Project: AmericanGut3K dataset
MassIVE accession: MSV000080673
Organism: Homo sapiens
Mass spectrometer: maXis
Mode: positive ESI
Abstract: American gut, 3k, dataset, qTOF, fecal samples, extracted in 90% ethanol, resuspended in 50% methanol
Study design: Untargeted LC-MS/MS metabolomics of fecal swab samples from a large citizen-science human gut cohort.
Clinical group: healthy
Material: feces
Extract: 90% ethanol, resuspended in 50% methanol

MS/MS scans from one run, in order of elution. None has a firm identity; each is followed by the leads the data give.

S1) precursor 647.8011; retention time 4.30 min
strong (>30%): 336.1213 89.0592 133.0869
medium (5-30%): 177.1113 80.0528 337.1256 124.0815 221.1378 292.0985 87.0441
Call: By mass alone: 89.0592 C4H9O2+, 87.0441 C4H7O2+. Often a marker: 89.0592 (polyethylene glycol unit); isomers are possible.

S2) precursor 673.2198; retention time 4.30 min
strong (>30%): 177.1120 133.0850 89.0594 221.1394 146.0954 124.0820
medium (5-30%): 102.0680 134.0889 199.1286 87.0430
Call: By mass alone: 146.0954 C10H12N+, 89.0594 C4H9O2+, 87.0430 C4H7O2+. Often a marker: 89.0594 (polyethylene glycol unit); isomers are possible.

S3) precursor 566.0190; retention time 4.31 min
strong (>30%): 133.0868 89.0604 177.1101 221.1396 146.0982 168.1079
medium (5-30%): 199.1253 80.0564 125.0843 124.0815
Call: By mass alone: 89.0604 C4H9O2+. Often a marker: 89.0604 (polyethylene glycol unit); isomers are possible.

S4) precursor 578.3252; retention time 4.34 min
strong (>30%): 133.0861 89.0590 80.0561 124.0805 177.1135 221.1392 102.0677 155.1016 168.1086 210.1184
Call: By mass alone: 89.0590 C4H9O2+. Often a marker: 89.0590 (polyethylene glycol unit); isomers are possible.

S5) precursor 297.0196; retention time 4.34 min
strong (>30%): 297.0197 [precursor] 143.0376 [C6H8ClN2+ (loss of C7H3ClO2)] 154.9904
medium (5-30%): 145.0340 108.0677 [C6H8N2+•] 156.9874 261.0422 [C13H10ClN2O2+ (loss of HCl)]
weak (<5%): 144.0388 155.9923 107.0615
Call: [M+H]+ of C13H10Cl2N2O2; a weak lead is N-(4-amino-2-chlorophenyl)-5-chloro-2-hydroxybenzamide, Nc1ccc(NC(=O)c2cc(Cl)ccc2O)c(Cl)c1 or something close to it. Class: Benzene and substituted derivatives. (p = 0.52).
Candidates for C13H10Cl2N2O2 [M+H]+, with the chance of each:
  37% N-(4-amino-2-chlorophenyl)-5-chloro-2-hydroxybenzamide, Nc1ccc(NC(=O)c2cc(Cl)ccc2O)c(Cl)c1
  6% N-(4-amino-3-chlorophenyl)-5-chloro-2-hydroxybenzamide, Nc1ccc(NC(=O)c2cc(Cl)ccc2O)cc1Cl
  6% N-(4-amino-2-chlorophenyl)-4-chloro-2-hydroxybenzamide, Nc1ccc(NC(=O)c2ccc(Cl)cc2O)c(Cl)c1
  51% not listed

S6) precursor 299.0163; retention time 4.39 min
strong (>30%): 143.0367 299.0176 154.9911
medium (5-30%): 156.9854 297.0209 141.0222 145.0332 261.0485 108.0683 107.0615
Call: Ion formula probably C13H11Cl2N2O2+. The selected precursor is its M+2 isotope peak. (p = 0.67)

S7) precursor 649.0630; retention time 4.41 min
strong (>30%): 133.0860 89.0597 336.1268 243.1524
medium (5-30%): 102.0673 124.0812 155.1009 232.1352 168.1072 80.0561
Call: By mass alone: 89.0597 C4H9O2+. Often a marker: 89.0597 (polyethylene glycol unit); isomers are possible.

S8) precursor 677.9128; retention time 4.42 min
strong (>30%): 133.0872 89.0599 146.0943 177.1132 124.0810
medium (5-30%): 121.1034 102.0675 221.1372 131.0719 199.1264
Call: By mass alone: 89.0599 C4H9O2+. Often a marker: 89.0599 (polyethylene glycol unit); isomers are possible.

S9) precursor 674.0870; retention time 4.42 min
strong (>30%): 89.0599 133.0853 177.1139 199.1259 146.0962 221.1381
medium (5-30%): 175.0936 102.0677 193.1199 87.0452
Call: By mass alone: 146.0962 C10H12N+, 89.0599 C4H9O2+. Often a marker: 89.0599 (polyethylene glycol unit); isomers are possible.

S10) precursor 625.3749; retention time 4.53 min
strong (>30%): 313.1916 [C19H25N2O2+] 203.1188 [C12H15N2O+ from *N1CC(=O)N2CCc3ccccc3C2C1] 622.0298
medium (5-30%): 314.1948 623.0320 204.1225 174.0914 [C11H12NO+]
weak (<5%): 540.0083 146.0969 132.0823
Call: Likely praziquantel, O=C(C1CCCCC1)N1CC(=O)N2CCc3ccccc3C2C1 (C19H24N2O2, [2M+H]+). Class: Tetrahydroisoquinolines. Another ion of the same compound would help confirm this. (p = 0.82)

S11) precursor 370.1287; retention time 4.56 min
strong (>30%): 342.1333 [C19H20NO5+ (loss of CO)] 370.1297 [precursor]
medium (5-30%): 327.1096 [C18H17NO5+•] 310.1186 [C19H18O4+•] 292.0996 309.1012 343.1308 368.1716 81.0691 [C6H9+] 342.0809
Call: Ion formula probably C20H20NO6+. (p = 0.58)

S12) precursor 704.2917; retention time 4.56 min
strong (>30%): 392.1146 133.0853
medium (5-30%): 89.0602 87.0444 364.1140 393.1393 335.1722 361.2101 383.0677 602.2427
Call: By mass alone: 89.0602 C4H9O2+, 87.0444 C4H7O2+. Often a marker: 89.0602 (polyethylene glycol unit); isomers are possible.

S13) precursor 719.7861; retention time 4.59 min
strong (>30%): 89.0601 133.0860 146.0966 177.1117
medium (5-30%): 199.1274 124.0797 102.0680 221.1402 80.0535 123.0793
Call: By mass alone: 146.0966 C10H12N+, 89.0601 C4H9O2+. Often a marker: 89.0601 (polyethylene glycol unit); isomers are possible.

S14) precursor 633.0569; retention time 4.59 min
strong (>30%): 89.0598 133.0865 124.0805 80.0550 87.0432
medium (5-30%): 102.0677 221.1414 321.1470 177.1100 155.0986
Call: By mass alone: 89.0598 C4H9O2+, 87.0432 C4H7O2+. Often a marker: 89.0598 (polyethylene glycol unit); isomers are possible.

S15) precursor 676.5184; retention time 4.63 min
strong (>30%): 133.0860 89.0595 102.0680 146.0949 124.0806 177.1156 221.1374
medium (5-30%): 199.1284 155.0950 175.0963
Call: By mass alone: 89.0595 C4H9O2+. Often a marker: 89.0595 (polyethylene glycol unit); isomers are possible.

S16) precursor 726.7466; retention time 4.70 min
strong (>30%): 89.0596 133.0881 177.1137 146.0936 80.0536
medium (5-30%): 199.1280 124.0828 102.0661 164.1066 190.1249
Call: By mass alone: 89.0596 C4H9O2+. Often a marker: 89.0596 (polyethylene glycol unit); isomers are possible.

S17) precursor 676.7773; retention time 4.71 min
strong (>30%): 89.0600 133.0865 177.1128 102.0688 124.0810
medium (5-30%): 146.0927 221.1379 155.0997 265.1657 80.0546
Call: By mass alone: 89.0600 C4H9O2+. Often a marker: 89.0600 (polyethylene glycol unit); isomers are possible.

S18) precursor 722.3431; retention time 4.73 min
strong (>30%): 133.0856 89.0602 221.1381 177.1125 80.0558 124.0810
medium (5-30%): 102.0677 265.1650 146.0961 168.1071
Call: By mass alone: 146.0961 C10H12N+, 89.0602 C4H9O2+. Often a marker: 89.0602 (polyethylene glycol unit); isomers are possible.

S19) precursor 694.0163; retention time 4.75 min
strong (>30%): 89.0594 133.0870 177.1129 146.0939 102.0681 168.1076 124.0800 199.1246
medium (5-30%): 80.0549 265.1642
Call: By mass alone: 89.0594 C4H9O2+. Often a marker: 89.0594 (polyethylene glycol unit); isomers are possible.

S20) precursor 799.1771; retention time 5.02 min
strong (>30%): 411.0855 223.0377 412.0863 201.0557
medium (5-30%): 183.0449 202.0580 224.0406 457.0614 387.0959 [C25H16NaO3+] 413.0863 [C21H17O9+]
Call: Ion C46H32NaO12+, likely [2M+Na]+ of C23H16O6; structure open. Class: Naphthalenes. Another ion of the same compound would help confirm this. (p = 0.86)

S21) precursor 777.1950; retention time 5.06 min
strong (>30%): 201.0552 [C12H9O3+] 183.0442 [C12H7O2+]
medium (5-30%): 202.0588 184.0474
weak (<5%): 155.0513
Call: Ion formula probably C46H33O12+. Another ion of the same compound would help confirm this. (p = 0.66)

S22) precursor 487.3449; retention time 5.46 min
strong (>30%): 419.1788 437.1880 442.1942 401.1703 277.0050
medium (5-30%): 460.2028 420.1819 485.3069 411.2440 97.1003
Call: By mass alone: 97.1003 C7H13+.

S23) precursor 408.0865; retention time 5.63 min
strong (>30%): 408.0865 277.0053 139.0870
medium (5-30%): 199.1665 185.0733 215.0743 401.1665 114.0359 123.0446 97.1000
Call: By mass alone: 139.0870 C7H11N2O+, 123.0446 C7H7O2+, 97.1000 C7H13+.

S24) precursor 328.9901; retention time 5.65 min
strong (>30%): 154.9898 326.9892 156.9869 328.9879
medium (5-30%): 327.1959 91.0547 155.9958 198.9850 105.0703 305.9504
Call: By mass alone: 105.0703 C8H9+, 91.0547 C7H7+. Often a marker: 91.0547 (benzyl or tropylium); isomers are possible.

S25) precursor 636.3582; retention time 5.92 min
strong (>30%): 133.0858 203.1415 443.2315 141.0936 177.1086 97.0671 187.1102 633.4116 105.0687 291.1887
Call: Not annotated.

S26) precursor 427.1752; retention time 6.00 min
strong (>30%): 353.1025 [C20H17O6+ (loss of C4H10O)] 409.1656 [C24H25O6+ (loss of H2O)] 410.1696 [C24H26O6+•]
medium (5-30%): 427.1792 [precursor] 369.0954 [C20H17O7+ (loss of C4H10)] 386.1731 [C22H26O6+•] 323.0597 295.0604 [C17H11O5+ (loss of C7H16O2)] 425.1838 355.1083
Call: Ion formula probably C24H27O7+. Class: Benzopyrans. (p = 0.63).
Candidates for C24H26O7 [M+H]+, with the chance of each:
  6% C=C(C)C=Cc1c(O)cc2oc3cc(O)c(OC)c(CCC(C)(C)O)c3c(=O)c2c1O
  6% COc1c(O)cc2oc3cc(O)c4c(c3c(=O)c2c1CC=C(C)C)OC(C)(C)C(O)C4
  6% COc1c(O)cc2oc3cc(O)c(C=CC(C)(C)O)c(O)c3c(=O)c2c1CC=C(C)C
  5% COc1c(O)cc2oc3cc4c(c(O)c3c(=O)c2c1CC=C(C)C)CC(O)C(C)(C)O4
  77% not listed

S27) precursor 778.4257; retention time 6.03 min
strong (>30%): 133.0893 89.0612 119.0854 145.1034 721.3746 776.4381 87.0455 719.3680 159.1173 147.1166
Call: By mass alone: 159.1173 C12H15+, 147.1166 C11H15+, 119.0854 C9H11+.

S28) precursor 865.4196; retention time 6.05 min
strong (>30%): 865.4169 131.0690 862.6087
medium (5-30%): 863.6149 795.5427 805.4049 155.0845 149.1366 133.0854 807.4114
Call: By mass alone: 155.0845 C12H11+.

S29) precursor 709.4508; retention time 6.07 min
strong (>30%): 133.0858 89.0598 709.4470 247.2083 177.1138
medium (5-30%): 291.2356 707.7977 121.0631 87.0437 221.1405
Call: By mass alone: 89.0598 C4H9O2+, 87.0437 C4H7O2+. Often a marker: 89.0598 (polyethylene glycol unit); isomers are possible.

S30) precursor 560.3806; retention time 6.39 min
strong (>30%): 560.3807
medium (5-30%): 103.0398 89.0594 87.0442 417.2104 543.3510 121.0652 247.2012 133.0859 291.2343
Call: The ion is C29H54NO9+. This scan alone may not settle the call.
